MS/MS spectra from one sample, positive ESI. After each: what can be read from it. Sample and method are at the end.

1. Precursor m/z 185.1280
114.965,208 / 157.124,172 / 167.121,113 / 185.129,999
Tentative composition C9H17N2O2+. RT = 5.3 min

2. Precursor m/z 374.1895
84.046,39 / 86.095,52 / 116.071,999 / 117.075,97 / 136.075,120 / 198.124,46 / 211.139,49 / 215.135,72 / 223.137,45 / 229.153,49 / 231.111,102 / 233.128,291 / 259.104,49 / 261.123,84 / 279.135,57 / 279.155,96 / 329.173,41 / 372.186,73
Low-mass fragments fit 116.071 C5H10NO2+, 86.095 C5H12N+. Candidate ion formulas, none certain: C20H28N3O2S+ 0.19. RT = 3.7 min

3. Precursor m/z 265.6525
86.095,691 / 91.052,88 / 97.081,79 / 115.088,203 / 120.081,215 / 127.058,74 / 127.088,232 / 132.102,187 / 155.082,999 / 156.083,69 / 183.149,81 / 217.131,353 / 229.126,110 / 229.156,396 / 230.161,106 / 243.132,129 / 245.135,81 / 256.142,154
No annotation. RT = 3.1 min

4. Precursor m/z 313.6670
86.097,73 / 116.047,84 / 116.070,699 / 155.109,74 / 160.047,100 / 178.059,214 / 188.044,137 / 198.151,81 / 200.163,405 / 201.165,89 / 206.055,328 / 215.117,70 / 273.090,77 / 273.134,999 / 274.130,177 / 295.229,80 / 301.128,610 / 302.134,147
Low-mass fragments fit 86.097 C5H12N+. RT = 4.2 min

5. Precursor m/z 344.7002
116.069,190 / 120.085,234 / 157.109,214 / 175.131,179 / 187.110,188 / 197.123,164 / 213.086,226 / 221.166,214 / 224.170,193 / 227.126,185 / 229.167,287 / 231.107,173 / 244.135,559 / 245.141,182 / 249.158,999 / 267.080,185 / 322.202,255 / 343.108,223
Low-mass fragments fit 116.069 C5H10NO2+. RT = 4.3 min

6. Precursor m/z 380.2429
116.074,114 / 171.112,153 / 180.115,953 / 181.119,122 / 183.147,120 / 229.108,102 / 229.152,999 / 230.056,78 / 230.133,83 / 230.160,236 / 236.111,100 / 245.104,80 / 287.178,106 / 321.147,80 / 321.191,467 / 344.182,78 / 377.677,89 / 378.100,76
No confident match or formula. RT = 3.7 min

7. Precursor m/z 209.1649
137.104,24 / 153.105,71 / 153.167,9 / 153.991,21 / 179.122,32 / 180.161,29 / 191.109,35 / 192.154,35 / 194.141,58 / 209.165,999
Composition C12H21N2O+; not identified further. This scan alone may not settle the call. RT = 3.9 min

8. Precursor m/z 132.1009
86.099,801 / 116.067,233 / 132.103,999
Composition C6H14NO2+; not identified further. This scan alone may not settle the call. RT = 5.3 min

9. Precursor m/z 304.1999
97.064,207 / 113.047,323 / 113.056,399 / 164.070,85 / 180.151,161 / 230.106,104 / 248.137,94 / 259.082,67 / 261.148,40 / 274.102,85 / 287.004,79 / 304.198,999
Likely formula C17H25N3O2 ([M+H]+, ion C17H26N3O2+). This scan alone may not settle the call. RT = 4.6 min.
Assigned peaks: 304.198 C17H26N3O2+ (precursor); 248.137 C13H18N3O2+ (C4H8 lost); 164.070 C9H10NO2+; 97.064 C6H9O+

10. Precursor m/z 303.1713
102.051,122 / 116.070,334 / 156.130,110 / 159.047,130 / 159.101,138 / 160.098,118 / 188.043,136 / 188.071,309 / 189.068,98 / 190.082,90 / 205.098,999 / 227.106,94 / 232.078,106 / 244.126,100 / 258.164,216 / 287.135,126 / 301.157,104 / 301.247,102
Likely formula C17H22N2O3 ([M+H]+, ion C17H23N2O3+). This scan alone may not settle the call. RT = 4.2 min.
Assigned peaks: 227.106 C15H15O2+ (C2H8N2O lost); 205.098 C11H13N2O2+ (C6H10O lost); 189.068 C15H9+; 188.071 C11H10NO2+; 159.101 C8H15O3+; 116.070 C5H10NO2+

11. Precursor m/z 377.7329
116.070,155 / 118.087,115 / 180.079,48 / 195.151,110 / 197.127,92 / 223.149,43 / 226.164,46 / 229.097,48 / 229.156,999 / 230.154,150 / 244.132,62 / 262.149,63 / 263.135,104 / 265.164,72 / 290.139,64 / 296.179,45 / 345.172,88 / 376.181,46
Low-mass fragments fit 118.087 C5H12NO2+, 116.070 C5H10NO2+. RT = 3.5 min

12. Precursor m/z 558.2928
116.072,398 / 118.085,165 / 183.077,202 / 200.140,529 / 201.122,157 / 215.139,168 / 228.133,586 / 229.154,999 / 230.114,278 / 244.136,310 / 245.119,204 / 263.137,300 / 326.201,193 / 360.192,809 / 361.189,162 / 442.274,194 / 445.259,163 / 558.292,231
Tentative composition C28H40N5O7+. This scan alone may not settle the call. RT = 3.6 min.
Assigned peaks: 558.292 C28H40N5O7+ (precursor); 442.274 C25H36N3O4+; 245.119 C15H17O3+; 230.114 C9H16N3O4+; 229.154 C11H21N2O3+; 228.133 C10H18N3O3+; 215.139 C10H19N2O3+; 201.122 C9H17N2O3+; 200.140 C9H18N3O2+; 183.077 C8H11N2O3+; 118.085 C5H12NO2+; 116.072 C5H10NO2+

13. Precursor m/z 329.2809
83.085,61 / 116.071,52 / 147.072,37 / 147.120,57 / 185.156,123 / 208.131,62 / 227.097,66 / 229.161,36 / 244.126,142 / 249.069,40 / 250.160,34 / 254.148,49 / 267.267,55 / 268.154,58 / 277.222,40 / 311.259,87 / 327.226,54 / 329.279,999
Tentative composition C18H37N2O3+. This scan alone may not settle the call. RT = 4.5 min

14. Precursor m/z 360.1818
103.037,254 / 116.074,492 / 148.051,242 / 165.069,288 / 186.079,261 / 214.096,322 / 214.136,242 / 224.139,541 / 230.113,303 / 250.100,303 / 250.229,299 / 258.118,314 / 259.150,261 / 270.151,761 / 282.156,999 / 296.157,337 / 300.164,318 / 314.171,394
Tentative composition C20H26NO5+. This scan alone may not settle the call. RT = 4.2 min

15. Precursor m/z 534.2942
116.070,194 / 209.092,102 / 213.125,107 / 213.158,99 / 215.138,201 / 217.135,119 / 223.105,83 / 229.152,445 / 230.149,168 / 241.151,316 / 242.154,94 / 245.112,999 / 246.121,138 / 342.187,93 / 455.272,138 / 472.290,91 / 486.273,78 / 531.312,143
Low-mass fragments fit 116.070 C5H10NO2+. RT = 3.8 min

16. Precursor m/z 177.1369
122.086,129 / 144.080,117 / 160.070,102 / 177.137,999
Tentative composition C11H17N2+. This scan alone may not settle the call. RT = 4.3 min

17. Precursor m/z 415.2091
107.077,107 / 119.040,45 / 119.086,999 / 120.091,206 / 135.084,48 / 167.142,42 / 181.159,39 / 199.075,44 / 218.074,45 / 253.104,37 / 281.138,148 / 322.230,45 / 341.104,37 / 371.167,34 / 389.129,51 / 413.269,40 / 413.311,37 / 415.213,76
Likely formula C24H30O6 ([M+H]+, ion C24H31O6+). RT = 5.3 min.
Assigned peaks: 415.213 C24H31O6+ (precursor); 281.138 C15H21O5+; 199.075 C13H11O2+; 167.142 C11H19O+; 119.086 C9H11+

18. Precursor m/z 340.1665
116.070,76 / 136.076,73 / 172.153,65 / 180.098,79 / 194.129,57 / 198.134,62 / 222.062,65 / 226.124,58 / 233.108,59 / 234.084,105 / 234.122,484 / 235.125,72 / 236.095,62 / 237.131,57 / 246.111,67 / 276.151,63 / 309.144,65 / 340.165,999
Mass differences fit CH2O2 + H2O to 276.151. Low-mass fragments fit 116.070 C5H10NO2+. RT = 3.4 min

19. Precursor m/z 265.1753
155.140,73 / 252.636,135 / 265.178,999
Tentative composition C14H26NaO3+. This ion alone may not settle the call. RT = 5.5 min

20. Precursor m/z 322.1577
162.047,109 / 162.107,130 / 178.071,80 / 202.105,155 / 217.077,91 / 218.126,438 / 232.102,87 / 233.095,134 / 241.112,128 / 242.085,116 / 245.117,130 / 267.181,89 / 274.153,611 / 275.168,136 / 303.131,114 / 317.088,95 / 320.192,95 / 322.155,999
Mass differences fit CH4S to 274.153. RT = 4.2 min

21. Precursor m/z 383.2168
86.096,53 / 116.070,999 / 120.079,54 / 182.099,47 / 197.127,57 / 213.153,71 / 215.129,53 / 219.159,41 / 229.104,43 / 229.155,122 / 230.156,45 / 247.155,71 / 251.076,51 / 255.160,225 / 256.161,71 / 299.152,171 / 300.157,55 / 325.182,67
Low-mass fragments fit 116.070 C5H10NO2+, 86.096 C5H12N+. RT = 3.4 min

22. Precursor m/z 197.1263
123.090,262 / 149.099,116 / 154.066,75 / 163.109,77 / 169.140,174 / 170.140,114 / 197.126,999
Tentative composition C10H17N2O2+. This scan alone may not settle the call. RT = 3.8 min

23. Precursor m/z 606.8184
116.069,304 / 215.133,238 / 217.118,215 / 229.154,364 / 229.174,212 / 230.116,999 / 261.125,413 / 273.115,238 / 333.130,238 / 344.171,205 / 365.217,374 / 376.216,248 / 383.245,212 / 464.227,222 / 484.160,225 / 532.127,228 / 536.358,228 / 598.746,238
Low-mass fragments fit 116.069 C5H10NO2+. RT = 4.6 min

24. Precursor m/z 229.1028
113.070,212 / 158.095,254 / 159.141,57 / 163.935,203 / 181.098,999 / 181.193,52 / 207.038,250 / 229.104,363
Tentatively cyclo(methionylpropyl), CSCCC1NC(=O)C2CCCN2C1=O or a related isomer (C10H16N2O2S, [M+H]+). This scan alone may not settle the call. RT = 4.8 min.
Assigned peaks: 181.098 C9H13N2O2+ (CH4S lost); 113.070 C5H9N2O+
Possible structures for C10H16N2O2S [M+H]+ (probability): cyclo(methionylpropyl), CSCCC1NC(=O)C2CCCN2C1=O 0.50; something else 0.50

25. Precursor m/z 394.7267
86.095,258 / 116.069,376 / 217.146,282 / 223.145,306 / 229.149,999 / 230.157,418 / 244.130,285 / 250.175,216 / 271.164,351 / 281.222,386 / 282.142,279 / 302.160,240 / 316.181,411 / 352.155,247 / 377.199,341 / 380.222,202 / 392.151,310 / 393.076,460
Low-mass fragments fit 116.069 C5H10NO2+, 86.095 C5H12N+. Commonly read as 86.095 (leucine or isoleucine immonium), though other structures fit. RT = 3.8 min

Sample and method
Source: Staphylococcus capitis
Mass spectrometer: maXis
Sample: material: bacterial culture supernatant extract; setting: healthy human skin isolate; extract: methanol; medium: Tryptic Soy Broth
Study: Staphylococcus healthy skin isolates
